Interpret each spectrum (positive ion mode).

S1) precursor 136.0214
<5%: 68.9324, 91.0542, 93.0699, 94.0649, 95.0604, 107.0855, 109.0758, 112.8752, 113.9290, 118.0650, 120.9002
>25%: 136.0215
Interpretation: Ion formula probably C7H6NS+. The call may need more than this one scan. Retention 8.1 min.

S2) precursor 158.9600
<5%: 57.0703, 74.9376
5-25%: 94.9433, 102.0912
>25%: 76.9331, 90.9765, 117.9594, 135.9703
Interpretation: Reads as inorganic or metal-containing ion. Retention 8.1 min.

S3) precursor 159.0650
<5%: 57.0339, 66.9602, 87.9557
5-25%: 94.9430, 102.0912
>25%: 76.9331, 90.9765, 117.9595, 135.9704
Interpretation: Reads as inorganic or metal-containing ion. Retention 8.2 min.

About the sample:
Organism: Homo sapiens
Mass spectrometer: Q Exactive
Preparation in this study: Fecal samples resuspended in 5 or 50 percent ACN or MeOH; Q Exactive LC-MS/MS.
Study design: A practice dataset for characterizing human fecal extracts. Feces were resuspended in different solvents (acetonitrile or methanol) at two concentrations (5 and 50), with solvent controls, blank injections, washes and a standard mix.
Extract: 5% methanol
Material: feces
Project: Fecal characterization test dataset
Accession: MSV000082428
